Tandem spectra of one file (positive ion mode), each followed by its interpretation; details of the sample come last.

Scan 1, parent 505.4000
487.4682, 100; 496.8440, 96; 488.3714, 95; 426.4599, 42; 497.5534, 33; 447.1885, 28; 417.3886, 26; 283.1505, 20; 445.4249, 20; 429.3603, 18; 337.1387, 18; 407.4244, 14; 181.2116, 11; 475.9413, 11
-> Tentative composition C30H53N2O4+. A better scan would help confirm this. Eluted at 23.0 min.

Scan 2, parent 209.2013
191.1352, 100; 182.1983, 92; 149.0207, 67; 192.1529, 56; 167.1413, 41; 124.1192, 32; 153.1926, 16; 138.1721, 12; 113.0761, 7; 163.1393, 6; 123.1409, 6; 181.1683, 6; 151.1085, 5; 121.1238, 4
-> Ion formula C13H25N2+; adduct and structure open. A better scan would help confirm this. Eluted at 23.0 min.

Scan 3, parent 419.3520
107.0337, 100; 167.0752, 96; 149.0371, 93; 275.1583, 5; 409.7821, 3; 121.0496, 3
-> Tentative composition C27H47O3+. A better scan would help confirm this. Some main peaks are unassigned, so the spectrum may be mixed. Eluted at 23.2 min.

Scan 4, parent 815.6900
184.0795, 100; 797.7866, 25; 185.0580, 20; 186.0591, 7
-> Tentative composition C47H94N2O6P+. The selected precursor is its M+2 isotope peak. Eluted at 23.3 min.

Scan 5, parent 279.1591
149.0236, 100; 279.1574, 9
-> Likely formula C16H22O4 ([M+H]+, ion C16H23O4+). Eluted at 23.4 min.
Assigned peaks: 149.0236 C8H5O3+ | 279.1574 C16H23O4+ (precursor)
Ranked candidates for C16H22O4 [M+H]+: 0.29 Dibutyl phthalate, CCCCOC(=O)c1ccccc1C(=O)OCCCC | 0.08 Diisobutyl phthalate, CC(C)COC(=O)c1ccccc1C(=O)OCC(C)C | 0.07 Octyl hydrogen phthalate, CCCCCCCCOC(=O)c1ccccc1C(=O)O | 0.03 2-Methyl butyl propyl phthalate, CCCOC(=O)c1ccccc1C(=O)OCC(C)CC | 0.53 not listed

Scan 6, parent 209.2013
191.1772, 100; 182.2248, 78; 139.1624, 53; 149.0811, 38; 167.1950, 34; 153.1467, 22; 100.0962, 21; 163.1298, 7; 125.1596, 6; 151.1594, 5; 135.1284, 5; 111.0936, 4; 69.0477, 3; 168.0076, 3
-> Ion formula C13H25N2+; adduct and structure open. A better scan would help confirm this. Eluted at 23.4 min.

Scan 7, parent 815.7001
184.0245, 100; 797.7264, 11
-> Tentative composition C47H96N2O6P+. Eluted at 23.4 min.

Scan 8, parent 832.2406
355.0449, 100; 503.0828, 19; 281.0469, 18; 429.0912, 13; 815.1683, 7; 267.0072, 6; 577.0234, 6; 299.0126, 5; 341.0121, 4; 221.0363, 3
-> Reads as siloxane background ion. A better scan would help confirm this. Eluted at 23.4 min.

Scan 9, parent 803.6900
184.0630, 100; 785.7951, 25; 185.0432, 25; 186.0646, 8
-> Tentative composition C46H94N2O6P+. The selected precursor is its M+2 isotope peak. Eluted at 23.6 min.

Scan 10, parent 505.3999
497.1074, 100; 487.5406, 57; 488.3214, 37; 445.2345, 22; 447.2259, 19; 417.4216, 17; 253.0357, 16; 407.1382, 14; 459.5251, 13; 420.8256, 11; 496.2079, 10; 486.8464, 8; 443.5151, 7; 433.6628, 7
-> Tentative composition C30H53N2O4+. A better scan would help confirm this. Eluted at 23.6 min.

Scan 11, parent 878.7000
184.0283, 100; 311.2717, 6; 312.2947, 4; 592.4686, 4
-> Tentative composition C52H97NO7P+. Eluted at 23.7 min.
Assigned peaks: 184.0283 C8H9O3P+•

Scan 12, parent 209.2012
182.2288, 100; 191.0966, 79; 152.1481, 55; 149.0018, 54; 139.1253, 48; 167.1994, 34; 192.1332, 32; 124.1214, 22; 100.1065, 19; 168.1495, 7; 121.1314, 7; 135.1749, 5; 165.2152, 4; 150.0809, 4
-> Ion formula C13H25N2+; adduct and structure open. A better scan would help confirm this. Eluted at 23.9 min.

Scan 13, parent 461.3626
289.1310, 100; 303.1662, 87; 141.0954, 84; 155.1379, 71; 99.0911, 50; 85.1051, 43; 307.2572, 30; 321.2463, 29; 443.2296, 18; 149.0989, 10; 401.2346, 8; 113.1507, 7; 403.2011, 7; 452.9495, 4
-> Ion formula C29H49O4+; adduct and structure open. A better scan would help confirm this. Some main peaks are unassigned, so the spectrum may be mixed. Eluted at 24.0 min.

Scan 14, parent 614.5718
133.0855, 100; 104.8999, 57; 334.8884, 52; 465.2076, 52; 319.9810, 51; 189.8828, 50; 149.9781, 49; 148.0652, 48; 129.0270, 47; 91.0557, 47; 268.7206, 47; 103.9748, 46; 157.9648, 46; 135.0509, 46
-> Tentative composition C37H76NO5+. Eluted at 24.0 min.

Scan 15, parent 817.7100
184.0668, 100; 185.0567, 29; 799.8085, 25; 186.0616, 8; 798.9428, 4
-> Tentative composition C47H96N2O6P+. The selected precursor is its M+2 isotope peak. Eluted at 24.1 min.

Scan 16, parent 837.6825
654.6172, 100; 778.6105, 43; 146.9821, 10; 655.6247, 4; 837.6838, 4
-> Probably SM 42:1;O2, C47H95N2O6P, as [M+Na]+. Eluted at 24.1 min.
Assigned peaks: 146.9821 C2H5NaO4P+ | 778.6105 C44H86NNaO6P+ (C3H9N lost) | 837.6838 C47H95N2NaO6P+ (precursor)

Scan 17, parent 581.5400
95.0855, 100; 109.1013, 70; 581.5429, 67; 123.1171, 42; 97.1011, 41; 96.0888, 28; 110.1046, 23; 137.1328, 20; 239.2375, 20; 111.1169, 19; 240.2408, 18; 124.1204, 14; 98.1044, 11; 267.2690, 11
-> Candidate ion formulas, none certain: C39H69N2O+ (63% of fragment height). Low-mass fragments fit 137.1328 C10H17+, 123.1171 C9H15+, 111.1169 C8H15+, 109.1013 C8H13+, 97.1011 C7H13+, 95.0855 C7H11+. Eluted at 24.1 min.

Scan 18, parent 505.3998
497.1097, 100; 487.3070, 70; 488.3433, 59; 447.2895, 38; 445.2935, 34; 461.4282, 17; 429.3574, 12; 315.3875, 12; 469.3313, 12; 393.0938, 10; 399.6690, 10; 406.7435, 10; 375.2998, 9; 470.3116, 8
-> Tentative composition C30H53N2O4+. A better scan would help confirm this. Some main peaks are unassigned, so the spectrum may be mixed. Eluted at 24.2 min.

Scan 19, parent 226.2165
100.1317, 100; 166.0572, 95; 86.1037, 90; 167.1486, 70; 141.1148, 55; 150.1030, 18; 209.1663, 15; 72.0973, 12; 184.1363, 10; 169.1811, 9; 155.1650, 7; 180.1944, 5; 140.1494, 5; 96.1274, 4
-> Tentative composition C14H28NO+. A better scan would help confirm this. Eluted at 24.2 min.

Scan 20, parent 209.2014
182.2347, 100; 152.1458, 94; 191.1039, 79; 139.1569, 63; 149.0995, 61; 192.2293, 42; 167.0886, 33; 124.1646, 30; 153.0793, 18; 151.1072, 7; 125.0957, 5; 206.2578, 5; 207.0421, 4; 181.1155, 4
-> Ion formula C13H25N2+; adduct and structure open. A better scan would help confirm this. Eluted at 24.4 min.

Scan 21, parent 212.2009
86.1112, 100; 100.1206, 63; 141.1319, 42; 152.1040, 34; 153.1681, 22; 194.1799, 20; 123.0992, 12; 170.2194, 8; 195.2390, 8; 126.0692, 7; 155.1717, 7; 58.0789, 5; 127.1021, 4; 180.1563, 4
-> Tentative composition C13H26NO+. A better scan would help confirm this. Some main peaks are unassigned, so the spectrum may be mixed. Eluted at 24.5 min.

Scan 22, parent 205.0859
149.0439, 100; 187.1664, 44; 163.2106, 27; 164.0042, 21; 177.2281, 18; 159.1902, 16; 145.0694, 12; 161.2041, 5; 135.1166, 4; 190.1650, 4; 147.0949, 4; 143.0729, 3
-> Ion formula C12H13O3+; adduct and structure open. A better scan would help confirm this. Some main peaks are unassigned, so the spectrum may be mixed. Eluted at 24.5 min.

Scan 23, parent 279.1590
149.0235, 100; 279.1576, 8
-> Likely formula C16H22O4 ([M+H]+, ion C16H23O4+). Eluted at 24.7 min.
Assigned peaks: 149.0235 C8H5O3+ | 279.1576 C16H23O4+ (precursor)
Ranked candidates for C16H22O4 [M+H]+: 0.29 Diisobutyl phthalate, CC(C)COC(=O)c1ccccc1C(=O)OCC(C)C | 0.07 Octyl hydrogen phthalate, CCCCCCCCOC(=O)c1ccccc1C(=O)O | 0.07 Dibutyl phthalate, CCCCOC(=O)c1ccccc1C(=O)OCCCC | 0.03 2-Methyl butyl propyl phthalate, CCCOC(=O)c1ccccc1C(=O)OCC(C)CC | 0.54 not listed

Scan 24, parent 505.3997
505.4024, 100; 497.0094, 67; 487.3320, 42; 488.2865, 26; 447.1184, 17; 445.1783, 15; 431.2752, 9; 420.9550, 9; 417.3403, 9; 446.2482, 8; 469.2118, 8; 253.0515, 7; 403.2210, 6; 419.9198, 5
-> Tentative composition C30H53N2O4+. A better scan would help confirm this. Eluted at 24.8 min.

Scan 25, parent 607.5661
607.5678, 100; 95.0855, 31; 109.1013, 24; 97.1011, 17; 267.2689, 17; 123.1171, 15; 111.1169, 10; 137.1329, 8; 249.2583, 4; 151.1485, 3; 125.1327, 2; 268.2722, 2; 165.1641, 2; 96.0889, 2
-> Ion formula C39H75O4+; adduct and structure open. Eluted at 24.9 min.
Assigned peaks: 95.0855 C7H11+ | 97.1011 C7H13+ | 109.1013 C8H13+ | 111.1169 C8H15+ | 123.1171 C9H15+ | 125.1327 C9H17+ | 137.1329 C10H17+ | 151.1485 C11H19+ | 165.1641 C12H21+ | 249.2583 C18H33+ | 267.2689 C18H35O+ | 607.5678 C39H75O4+ (precursor)

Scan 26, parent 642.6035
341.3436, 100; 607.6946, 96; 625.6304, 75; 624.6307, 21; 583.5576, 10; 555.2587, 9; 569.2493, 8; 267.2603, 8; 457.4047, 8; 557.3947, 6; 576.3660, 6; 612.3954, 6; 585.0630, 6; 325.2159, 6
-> Tentative composition C39H80NO5+. Eluted at 24.9 min.

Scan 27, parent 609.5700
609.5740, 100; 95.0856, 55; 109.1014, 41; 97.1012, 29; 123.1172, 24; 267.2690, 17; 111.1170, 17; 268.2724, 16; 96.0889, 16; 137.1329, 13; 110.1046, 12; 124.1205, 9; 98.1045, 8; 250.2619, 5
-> Candidate ion formulas, none certain: C41H73N2O+ (63% of fragment height). Low-mass fragments fit 137.1329 C10H17+, 123.1172 C9H15+, 111.1170 C8H15+, 109.1014 C8H13+, 97.1012 C7H13+, 95.0856 C7H11+. Eluted at 24.9 min.

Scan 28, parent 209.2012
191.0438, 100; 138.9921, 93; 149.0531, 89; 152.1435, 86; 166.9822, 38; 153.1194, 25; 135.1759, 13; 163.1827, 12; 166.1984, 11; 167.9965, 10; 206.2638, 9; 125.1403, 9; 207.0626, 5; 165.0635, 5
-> Ion formula C13H25N2+; adduct and structure open. A better scan would help confirm this. Eluted at 25.0 min.

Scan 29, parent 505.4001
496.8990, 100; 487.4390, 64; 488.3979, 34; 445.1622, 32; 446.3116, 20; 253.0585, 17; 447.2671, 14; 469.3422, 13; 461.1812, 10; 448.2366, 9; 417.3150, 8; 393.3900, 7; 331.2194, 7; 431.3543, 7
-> Tentative composition C30H53N2O4+. A better scan would help confirm this. Eluted at 25.1 min.

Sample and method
MS platform: LTQ Velos ETD
This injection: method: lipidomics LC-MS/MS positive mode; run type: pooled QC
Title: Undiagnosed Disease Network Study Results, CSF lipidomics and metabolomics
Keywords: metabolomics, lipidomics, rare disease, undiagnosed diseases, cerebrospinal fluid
